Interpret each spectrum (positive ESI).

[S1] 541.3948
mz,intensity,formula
81.0701,7,C6H9+
97.0651,6,C6H9O+
99.0806,13,C6H11O+
101.0963,7,C6H13O+
107.0857,6,C8H11+
115.0755,27,C6H11O2+
117.0548,10,C5H9O3+
117.0912,100,C6H13O2+
175.1332,31,C9H19O3+
233.1745,9,C12H25O4+
Identity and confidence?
[M+H]+ of C27H56O10; best candidate, uncertain: PPG (9), CC(O)COC(C)COC(C)COC(C)COC(C)COC(C)COC(C)COC(C)COC(C)CO. Eluted at 8.6 min.
Ranked candidates for C27H56O10 [M+H]+: PPG (9), CC(O)COC(C)COC(C)COC(C)COC(C)COC(C)COC(C)COC(C)COC(C)CO 0.64; none of these 0.36

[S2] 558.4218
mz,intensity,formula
99.0805,9,C6H11O+
101.0963,8,C6H13O+
115.0755,27,C6H11O2+
117.0548,10,C5H9O3+
117.0911,100,C6H13O2+
131.0704,6,C6H11O3+
157.1226,4,C9H17O2+
175.1331,44,C9H19O3+
233.1750,19,C12H25O4+
291.2169,5,C15H31O5+
Annotation?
[M+NH4]+ of C27H56O10; best candidate, uncertain: PPG (9), CC(O)COC(C)COC(C)COC(C)COC(C)COC(C)COC(C)COC(C)COC(C)CO. Eluted at 8.6 min.
Ranked candidates for C27H56O10 [M+NH4]+: PPG (9), CC(O)COC(C)COC(C)COC(C)COC(C)COC(C)COC(C)COC(C)COC(C)CO 0.67; none of these 0.33

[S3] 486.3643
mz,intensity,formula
87.0443,5,C4H7O2+
89.0599,13,C4H9O2+
97.0649,25,C6H9O+
101.0598,10,C5H9O2+
101.0963,5,C6H13O+
115.0755,100,C6H11O2+
117.0912,11,C6H13O2+
133.0861,9,C6H13O3+
173.1176,12,C9H17O3+
231.1593,13,C12H23O4+
What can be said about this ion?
Ion C23H52NO9+, likely [M+NH4]+ of C23H48O9; structure open. Eluted at 8.7 min.

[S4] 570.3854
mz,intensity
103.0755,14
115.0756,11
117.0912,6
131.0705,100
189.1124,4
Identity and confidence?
Ranked ion formulas (unconfirmed): C27H56NO11+, score 0.78. Top candidate: [M+NH4]+ of C27H52O11. If C27H56NO11+: fragment formulas: 189.1124 C9H17O4+, 131.0705 C6H11O3+, 117.0912 C6H13O2+, 115.0756 C6H11O2+, 103.0755 C5H11O2+. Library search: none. Eluted at 8.8 min.

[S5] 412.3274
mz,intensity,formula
89.0599,66,C4H9O2+
101.0962,19,C6H13O+
103.0755,94,C5H11O2+
115.1119,69,C7H15O+
131.1068,21,C7H15O2+
145.1225,18,C8H17O2+
147.1017,37,C7H15O3+
159.1382,100,C9H19O2+
173.1539,33,C10H21O2+
395.3011,26,C20H43O7+ (NH3 lost)
What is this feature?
Ion C20H46NO7+, likely [M+NH4]+ of C20H42O7; structure open. Class: Organooxygen compounds. Eluted at 8.9 min.

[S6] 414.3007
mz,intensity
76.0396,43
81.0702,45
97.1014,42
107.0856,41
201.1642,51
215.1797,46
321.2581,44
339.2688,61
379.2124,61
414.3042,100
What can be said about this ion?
Losses from the precursor: C2H5NO2 to 339.2688. Small ions: 107.0856 C8H11+, 97.1014 C7H13+, 81.0702 C6H9+, 76.0396 C2H6NO2+. No formula scored well. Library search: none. Eluted at 8.9 min.

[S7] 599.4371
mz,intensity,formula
99.0805,7,C6H11O+
101.0962,5,C6H13O+
115.0755,21,C6H11O2+
117.0911,100,C6H13O2+
175.1331,32,C9H19O3+
233.1750,8,C12H25O4+
What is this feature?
[M+H]+ of C30H62O11; best candidate, uncertain: PPG (10), CC(O)COC(C)COC(C)COC(C)COC(C)COC(C)COC(C)COC(C)COC(C)COC(C)CO. Eluted at 9.0 min.
Ranked candidates for C30H62O11 [M+H]+: PPG (10), CC(O)COC(C)COC(C)COC(C)COC(C)COC(C)COC(C)COC(C)COC(C)COC(C)CO 0.51; CC(O)COC(C)COC(C)COC(C)COC(C)COCC(C)OCC(C)OCC(C)OCC(C)OCC(C)O 0.09; none of these 0.40

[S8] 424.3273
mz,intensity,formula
81.0702,18,C6H9+
97.0650,9,C6H9O+
99.0806,38,C6H11O+
101.0963,11,C6H13O+
115.0755,36,C6H11O2+
117.0912,20,C6H13O2+
157.1226,100,C9H17O2+
175.1333,9,C9H19O3+
215.1644,9,C12H23O3+
407.3008,11,C21H43O7+ (NH3 lost)
Best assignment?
[M+NH4]+ of C21H42O7; best candidate, uncertain: C=CCOCC(C)OCC(C)OCC(C)OCC(C)OCC(C)OCC(C)O. Class: Organooxygen compounds. Eluted at 9.1 min.
Ranked candidates for C21H42O7 [M+NH4]+: C=CCOCC(C)OCC(C)OCC(C)OCC(C)OCC(C)OCC(C)O 0.60; none of these 0.40

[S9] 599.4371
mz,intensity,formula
97.0649,4,C6H9O+
99.0806,8,C6H11O+
101.0963,5,C6H13O+
115.0755,22,C6H11O2+
117.0911,100,C6H13O2+
175.1331,33,C9H19O3+
233.1751,8,C12H25O4+
Which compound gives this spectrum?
[M+H]+ of C30H62O11; best candidate, uncertain: PPG (10), CC(O)COC(C)COC(C)COC(C)COC(C)COC(C)COC(C)COC(C)COC(C)COC(C)CO. Eluted at 9.1 min.
Ranked candidates for C30H62O11 [M+H]+: PPG (10), CC(O)COC(C)COC(C)COC(C)COC(C)COC(C)COC(C)COC(C)COC(C)COC(C)CO 0.51; CC(O)COC(C)COC(C)COC(C)COC(C)COCC(C)OCC(C)OCC(C)OCC(C)OCC(C)O 0.09; none of these 0.40

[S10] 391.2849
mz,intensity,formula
147.1169,28,C11H15+
149.0235,100,C8H5O3+
161.1326,29,C12H17+
201.1638,18,C15H21+
215.1797,28,C16H23+
309.2579,57,C23H33+ (CH6O4 lost)
327.2685,68,C23H35O+ (CH2O2 + H2O lost)
337.2529,41,C24H33O+ (3 H2O lost)
355.2636,95,C24H35O2+ (2 H2O lost)
373.2743,49,C24H37O3+ (H2O lost)
What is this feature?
Likely 12-Ketolithocholic acid, CC(CCC(=O)O)C1CCC2C3CCC4CC(O)CCC4(C)C3CC(=O)C12C or a close isomer (C24H38O4, [M+H]+). Eluted at 9.3 min.
Ranked candidates for C24H38O4 [M+H]+: 12-Ketolithocholic acid, CC(CCC(=O)O)C1CCC2C3CCC4CC(O)CCC4(C)C3CC(=O)C12C 0.20; 3beta-Hydroxy-11-oxo-5beta-cholan-24-oic Acid, CC(CCC(=O)O)C1CCC2C3CCC4CC(O)CCC4(C)C3C(=O)CC12C 0.12; 3alpha,7beta-Dihydroxy-5beta-chol-22-en-24-oic Acid, CC(C=CC(=O)O)C1CCC2C3C(O)CC4CC(O)CCC4(C)C3CCC12C 0.06; 7beta-Hydroxy-12-oxo-5beta-cholan-24-oic Acid, CC(CCC(=O)O)C1CCC2C3C(O)CC4CCCCC4(C)C3CC(=O)C12C 0.05; none of these 0.57

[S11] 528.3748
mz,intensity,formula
87.0442,14,C4H7O2+
89.0599,12,C4H9O2+
117.0547,9,C5H9O3+
117.0912,5,C6H13O2+
131.0705,12,C6H11O3+
133.0860,8,C6H13O3+
145.0861,100,C7H13O3+
Identity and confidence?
Ion C25H54NO10+, likely [M+NH4]+ of C25H50O10; structure open. Eluted at 9.3 min.

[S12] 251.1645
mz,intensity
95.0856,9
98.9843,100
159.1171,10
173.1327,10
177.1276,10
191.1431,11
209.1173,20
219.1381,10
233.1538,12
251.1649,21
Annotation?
Ion C15H23O3+, likely [M+H]+ of C15H22O3; structure open. Much of the strong signal is not assigned to this ion. Eluted at 9.3 min.

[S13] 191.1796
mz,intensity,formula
107.0857,34,C8H11+ (C6H12 lost)
121.1013,29,C9H13+ (C5H10 lost)
131.0858,17,
133.1013,15,C10H13+ (C4H10 lost)
135.0806,100,
135.1169,66,C10H15+ (C4H8 lost)
145.1014,33,
173.0964,20,
173.1327,20,
191.1795,27,C14H23+ (precursor)
What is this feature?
The ion is C14H23+. Eluted at 9.5 min.

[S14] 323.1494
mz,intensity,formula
95.0856,19,C7H11+
197.0809,24,C10H13O4+
199.0755,33,
211.0602,25,C10H11O5+
217.0863,56,C13H13O3+
227.0705,22,C14H11O3+ (C3H12O3 lost)
231.1018,82,C14H15O3+ (C3H8O3 lost)
259.0968,51,C15H15O4+ (C2H8O2 lost)
263.1279,37,C15H19O4+ (C2H4O2 lost)
291.1229,100,C16H19O5+ (CH4O lost)
Annotation?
Tentatively COC(=O)CCC(C)=CCC1=C(C)C(=O)C(OC)=C(OC)C1=O or a related isomer (C17H22O6, [M+H]+). Eluted at 9.5 min.
Ranked candidates for C17H22O6 [M+H]+: COC(=O)CCC(C)=CCC1=C(C)C(=O)C(OC)=C(OC)C1=O 0.35; COC(=O)C1CCC(C2=C(C)C(=O)C(OC)=C(OC)C2=O)CC1 0.03; none of these 0.62

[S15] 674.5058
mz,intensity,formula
99.0806,8,C6H11O+
101.0963,6,C6H13O+
115.0756,20,C6H11O2+
117.0912,100,C6H13O2+
157.1226,4,C9H17O2+
175.1332,41,C9H19O3+
233.1752,15,C12H25O4+
Identity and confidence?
[M+NH4]+ of C33H68O12, probably PPG (11), CC(O)COC(C)COC(C)COC(C)COC(C)COC(C)COC(C)COC(C)COC(C)COC(C)COC(C)CO. Class: Organooxygen compounds. Eluted at 9.5 min.
Ranked candidates for C33H68O12 [M+NH4]+: PPG (11), CC(O)COC(C)COC(C)COC(C)COC(C)COC(C)COC(C)COC(C)COC(C)COC(C)COC(C)CO 0.71; none of these 0.29

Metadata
Source given for the study: environmental samples
Mass spectrometer: Q Exactive
Study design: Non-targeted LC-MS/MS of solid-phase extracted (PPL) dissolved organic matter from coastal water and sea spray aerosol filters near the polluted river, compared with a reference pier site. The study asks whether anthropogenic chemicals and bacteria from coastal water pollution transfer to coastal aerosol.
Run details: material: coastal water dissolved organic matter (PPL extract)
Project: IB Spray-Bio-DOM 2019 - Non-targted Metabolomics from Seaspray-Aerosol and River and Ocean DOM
